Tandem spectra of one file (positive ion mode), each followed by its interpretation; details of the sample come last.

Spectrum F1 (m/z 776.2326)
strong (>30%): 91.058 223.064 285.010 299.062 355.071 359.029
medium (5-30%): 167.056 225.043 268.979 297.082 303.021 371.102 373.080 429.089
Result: Reads as siloxane background ion. Estimated probability 0.95. Elutes at 759 s.

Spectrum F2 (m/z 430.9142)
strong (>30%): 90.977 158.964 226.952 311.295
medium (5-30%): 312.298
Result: Likely salt cluster ion: C6H6O12Na7+. Estimated probability 0.84. Elutes at 785 s.

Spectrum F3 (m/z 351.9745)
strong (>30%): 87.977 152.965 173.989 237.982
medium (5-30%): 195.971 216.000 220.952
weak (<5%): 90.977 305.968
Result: Reads as inorganic or metal-containing ion. Estimated probability 0.80. Elutes at 780 s.

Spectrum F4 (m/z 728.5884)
strong (>30%): 89.060 133.086
medium (5-30%): 85.101 [C6H13+] 87.044 [C4H7O2+] 97.101 [C7H13+] 111.117 [C8H15+] 117.091 [C6H13O2+] 177.112 341.344
weak (<5%): 83.086 [C6H11+] 131.070 515.522 539.515 583.622
Result: [M+NH4]+ of C38H78O11; a weak lead is CCCCCCCCCCCCCCCCCCOCCOCCOCCOCCOCCOCCOCCOCCOCCOCCO or something close to it. Class: Organooxygen compounds. Estimated probability 0.52. Elutes at 754 s.
Chance of each structure for C38H78O11 [M+NH4]+: CCCCCCCCCCCCCCCCCCOCCOCCOCCOCCOCCOCCOCCOCCOCCOCCO: 0.52; not listed: 0.48

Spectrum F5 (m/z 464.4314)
strong (>30%): 89.060 133.086
medium (5-30%): 85.102 [C6H13+] 97.101 [C7H13+] 107.071 [C4H11O3+] 151.097 [C6H15O4+] 177.112 195.123 [C8H19O5+] 447.405 [C26H55O5+]
weak (<5%): 83.086 [C6H11+] 99.117 111.117 130.087
Result: [M+NH4]+ of C26H54O5; a weak lead is 2-[2-[2-(2-octadecoxyethoxy)ethoxy]ethoxy]ethanol, CCCCCCCCCCCCCCCCCCOCCOCCOCCOCCO or something close to it. Class: Organooxygen compounds. Estimated probability 0.69. Elutes at 761 s.
Chance of each structure for C26H54O5 [M+NH4]+: 2-[2-[2-(2-octadecoxyethoxy)ethoxy]ethoxy]ethanol, CCCCCCCCCCCCCCCCCCOCCOCCOCCOCCO: 0.69; not listed: 0.31

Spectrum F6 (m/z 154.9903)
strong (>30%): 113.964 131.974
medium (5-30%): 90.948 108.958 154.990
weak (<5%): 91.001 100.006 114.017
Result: Reads as inorganic or metal-containing ion. Estimated probability 0.80. Elutes at 786 s.

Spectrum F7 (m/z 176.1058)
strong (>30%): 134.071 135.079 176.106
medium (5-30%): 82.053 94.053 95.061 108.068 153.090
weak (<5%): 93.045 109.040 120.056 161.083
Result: Fragments with one fitting formula: 134.071 C7H8N3+. No formula scored well. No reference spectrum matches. Elutes at 757 s.

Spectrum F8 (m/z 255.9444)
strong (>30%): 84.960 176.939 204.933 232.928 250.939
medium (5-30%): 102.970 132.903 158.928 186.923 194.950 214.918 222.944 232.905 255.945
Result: Reads as inorganic or metal-containing ion. Estimated probability 0.80. Elutes at 789 s.

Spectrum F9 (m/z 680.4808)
strong (>30%): 383.141 [C22H24O4P+] 439.204 [C26H32O4P+] 495.267 [C30H40O4P+] 551.329 [C34H48O4P+] 607.392 [C38H56O4P+]
medium (5-30%): 327.079 [C18H16O4P+] 663.454 [C42H64O4P+]
weak (<5%): 383.095
Result: Likely Tris(2,4-di-tert-butylphenyl)phosphate, CC(C)(C)c1ccc(OP(=O)(Oc2ccc(C(C)(C)C)cc2C(C)(C)C)Oc2ccc(C(C)(C)C)cc2C(C)(C)C)c(C(C)(C)C)c1 (C42H63O4P, [M+NH4]+). Class: Organic phosphoric acids and derivatives. Estimated probability 0.84. Elutes at 782 s.
Chance of each structure for C42H63O4P [M+NH4]+: Tris(2,4-di-tert-butylphenyl)phosphate, CC(C)(C)c1ccc(OP(=O)(Oc2ccc(C(C)(C)C)cc2C(C)(C)C)Oc2ccc(C(C)(C)C)cc2C(C)(C)C)c(C(C)(C)C)c1: 0.84; not listed: 0.16

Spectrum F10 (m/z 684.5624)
strong (>30%): 89.060 133.086
medium (5-30%): 85.101 [C6H13+] 87.044 [C4H7O2+] 97.101 [C7H13+] 117.091 [C6H13O2+] 177.112 341.342 [C22H45O2+] 415.253 [C18H39O10+]
weak (<5%): 83.085 111.117 385.368 667.539 684.566 [precursor]
Result: Likely CCCCCCCCCCCCCCCCCCOCCOCCOCCOCCOCCOCCOCCOCCOCCO or a close isomer (C36H74O10, [M+NH4]+). Class: Organooxygen compounds. Estimated probability 0.72. Elutes at 755 s.
Chance of each structure for C36H74O10 [M+NH4]+: CCCCCCCCCCCCCCCCCCOCCOCCOCCOCCOCCOCCOCCOCCOCCO: 0.72; not listed: 0.28

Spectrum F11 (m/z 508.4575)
strong (>30%): 89.060 133.086
medium (5-30%): 85.101 [C6H13+] 151.097 [C6H15O4+] 177.112 239.149 [C10H23O6+] 491.431 [C28H59O6+]
weak (<5%): 83.086 [C6H11+] 87.044 97.102 [C7H13+] 107.071 130.086 195.124
Result: [M+NH4]+ of C28H58O6; a weak lead is 2-[2-[2-[2-(2-octadecoxyethoxy)ethoxy]ethoxy]ethoxy]ethanol, CCCCCCCCCCCCCCCCCCOCCOCCOCCOCCOCCO or something close to it. Class: Organooxygen compounds. Estimated probability 0.60. Elutes at 760 s.
Chance of each structure for C28H58O6 [M+NH4]+: 2-[2-[2-[2-(2-octadecoxyethoxy)ethoxy]ethoxy]ethoxy]ethanol, CCCCCCCCCCCCCCCCCCOCCOCCOCCOCCOCCO: 0.60; not listed: 0.40

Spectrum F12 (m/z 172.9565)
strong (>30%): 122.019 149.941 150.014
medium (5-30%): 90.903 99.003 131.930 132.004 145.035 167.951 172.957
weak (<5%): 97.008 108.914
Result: Reads as inorganic or metal-containing ion. This scan alone may not settle the call. Estimated probability 0.78. Elutes at 789 s.

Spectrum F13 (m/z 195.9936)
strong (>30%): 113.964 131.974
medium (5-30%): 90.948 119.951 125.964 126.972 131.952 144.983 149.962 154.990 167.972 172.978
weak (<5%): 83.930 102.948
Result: Reads as inorganic or metal-containing ion. Estimated probability 0.80. Elutes at 788 s.

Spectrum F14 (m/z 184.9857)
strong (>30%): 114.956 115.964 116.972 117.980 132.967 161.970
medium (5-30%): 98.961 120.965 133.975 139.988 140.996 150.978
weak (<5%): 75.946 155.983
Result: Reads as inorganic or metal-containing ion. Estimated probability 0.80. Elutes at 785 s.

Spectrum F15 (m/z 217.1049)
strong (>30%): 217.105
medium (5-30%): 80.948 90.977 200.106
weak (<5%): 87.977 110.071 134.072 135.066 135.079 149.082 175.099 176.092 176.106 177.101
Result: Fragments with one fitting formula: 135.066 C6H7N4+, 134.072 C7H8N3+, 110.071 C5H8N3+. No formula scored well. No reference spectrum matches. Elutes at 771 s.

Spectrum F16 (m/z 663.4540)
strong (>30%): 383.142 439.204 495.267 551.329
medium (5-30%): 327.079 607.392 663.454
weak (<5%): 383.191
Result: Mass differences fit C4H8 to 607.392. Tentative formulas, best first: C42H64O4P+ (87% of fragment height). If right, neutral C42H63O4P, [M+H]+. If C42H64O4P+: fragments: 607.392 C38H56O4P+, 551.329 C34H48O4P+, 495.267 C30H40O4P+, 439.204 C26H32O4P+, 383.142 C22H24O4P+, 327.079 C18H16O4P+. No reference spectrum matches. Elutes at 782 s.

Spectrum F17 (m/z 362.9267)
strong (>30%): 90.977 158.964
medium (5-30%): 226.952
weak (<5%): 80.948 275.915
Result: Reads as inorganic or metal-containing ion. Estimated probability 0.80. Elutes at 786 s.

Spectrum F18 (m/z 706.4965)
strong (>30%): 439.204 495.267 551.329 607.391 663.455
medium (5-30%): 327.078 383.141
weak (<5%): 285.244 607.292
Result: Tentative formulas, best first: C44H69NO4P+ (80% of fragment height). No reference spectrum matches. Elutes at 783 s.

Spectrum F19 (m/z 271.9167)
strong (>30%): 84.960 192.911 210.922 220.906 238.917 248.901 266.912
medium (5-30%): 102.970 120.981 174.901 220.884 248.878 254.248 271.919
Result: Reads as inorganic or metal-containing ion. Estimated probability 0.80. Elutes at 788 s.

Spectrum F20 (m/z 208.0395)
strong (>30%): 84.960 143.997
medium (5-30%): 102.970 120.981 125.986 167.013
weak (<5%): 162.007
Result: Likely calcium adduct ion: CaC7H10N3O2+. Estimated probability 0.80. Elutes at 788 s.

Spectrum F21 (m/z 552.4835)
strong (>30%): 89.060 133.086
medium (5-30%): 85.101 [C6H13+] 97.101 [C7H13+] 177.112 283.177 535.460
weak (<5%): 83.086 107.070 111.117 130.086 221.139 289.036 341.342
Result: [M+NH4]+ of C30H62O7; a weak lead is CCCCCCCCCCCCCCCCCCOCCOCCOCCOCCOCCOCCO or something close to it. Class: Organooxygen compounds. Estimated probability 0.64. Elutes at 759 s.
Chance of each structure for C30H62O7 [M+NH4]+: CCCCCCCCCCCCCCCCCCOCCOCCOCCOCCOCCOCCO: 0.64; not listed: 0.36

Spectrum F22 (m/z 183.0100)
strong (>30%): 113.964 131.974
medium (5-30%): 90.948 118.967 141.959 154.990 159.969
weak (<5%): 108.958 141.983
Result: Reads as inorganic or metal-containing ion. Estimated probability 0.80. Elutes at 787 s.

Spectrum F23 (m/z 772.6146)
strong (>30%): 89.060 [C4H9O2+] 133.086 [C6H13O3+]
medium (5-30%): 83.086 [C6H11+] 85.101 [C6H13+] 87.044 [C4H7O2+] 97.101 [C7H13+] 117.091 [C6H13O2+] 131.071 [C6H11O3+] 177.113 [C8H17O4+] 654.562 740.867
weak (<5%): 81.939 121.129 270.340
Result: Likely CCCCCCCCCCCCCCCCCCOCCOCCOCCOCCOCCOCCOCCOCCOCCOCCOCCO or a close isomer (C40H82O12, [M+NH4]+). Class: Organooxygen compounds. Estimated probability 0.71. Elutes at 752 s.
Chance of each structure for C40H82O12 [M+NH4]+: CCCCCCCCCCCCCCCCCCOCCOCCOCCOCCOCCOCCOCCOCCOCCOCCOCCO: 0.71; not listed: 0.29

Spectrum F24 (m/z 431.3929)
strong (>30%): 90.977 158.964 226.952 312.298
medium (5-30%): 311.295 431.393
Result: Tentative composition C25H52NO4+. What was isolated is the M+1 isotope of that ion. Elutes at 785 s.

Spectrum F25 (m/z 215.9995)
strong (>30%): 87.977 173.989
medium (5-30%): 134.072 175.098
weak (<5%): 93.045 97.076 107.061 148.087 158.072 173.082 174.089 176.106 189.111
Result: Reads as inorganic or metal-containing ion. This scan alone may not settle the call. Estimated probability 0.78. Elutes at 774 s.

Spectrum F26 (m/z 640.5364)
strong (>30%): 89.060 133.086
medium (5-30%): 83.086 [C6H11+] 85.101 [C6H13+] 87.044 [C4H7O2+] 149.097 [C10H13O+] 177.112 283.264 [C18H35O2+] 623.510 [C34H71O9+]
weak (<5%): 97.101 [C7H13+] 111.117 [C8H15+] 117.091 341.341 371.227 [C16H35O9+]
Result: [M+NH4]+ of C34H70O9; a weak lead is CCCCCCCCCCCCCCCCCCOCCOCCOCCOCCOCCOCCOCCOCCO or something close to it. Class: Organooxygen compounds. Estimated probability 0.62. Elutes at 756 s.
Chance of each structure for C34H70O9 [M+NH4]+: CCCCCCCCCCCCCCCCCCOCCOCCOCCOCCOCCOCCOCCOCCO: 0.62; not listed: 0.38

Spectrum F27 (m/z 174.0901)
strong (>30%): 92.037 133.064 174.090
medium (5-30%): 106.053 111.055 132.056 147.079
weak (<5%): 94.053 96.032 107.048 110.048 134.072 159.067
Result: Mass differences fit HCN to 147.079. Fragments with one fitting formula: 132.056 C7H6N3+. No formula scored well. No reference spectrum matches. Elutes at 763 s.

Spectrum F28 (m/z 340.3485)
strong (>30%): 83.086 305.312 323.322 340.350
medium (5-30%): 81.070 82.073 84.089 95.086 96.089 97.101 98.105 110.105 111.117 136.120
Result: Mass differences fit NH3 to 323.322, H2O + NH3 to 305.312. Fragments with one fitting formula: 111.117 C8H15+, 97.101 C7H13+, 95.086 C7H11+, 83.086 C6H11+, 81.070 C6H9+. No formula scored well. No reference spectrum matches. Elutes at 753 s.

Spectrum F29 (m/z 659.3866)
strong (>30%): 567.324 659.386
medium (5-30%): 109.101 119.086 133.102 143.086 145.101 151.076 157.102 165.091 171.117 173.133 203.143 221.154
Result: Fragments with one fitting formula: 173.133 C13H17+, 171.117 C13H15+, 165.091 C10H13O2+, 157.102 C12H13+, 151.076 C9H11O2+, 143.086 C11H11+, 133.102 C10H13+, 119.086 C9H11+, 109.101 C8H13+. Tentative formulas, best first: C31H55N4O11+ (96% of fragment height). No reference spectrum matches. Elutes at 774 s.

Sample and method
Source given for the study: environmental samples
Acquired on: Q Exactive
Preparation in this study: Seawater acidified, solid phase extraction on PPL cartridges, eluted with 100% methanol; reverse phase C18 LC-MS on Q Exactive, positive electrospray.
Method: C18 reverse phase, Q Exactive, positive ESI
Extract: solid phase extraction (PPL), methanol
Material: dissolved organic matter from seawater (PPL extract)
Study: Lab ETNP 2017 and 2018
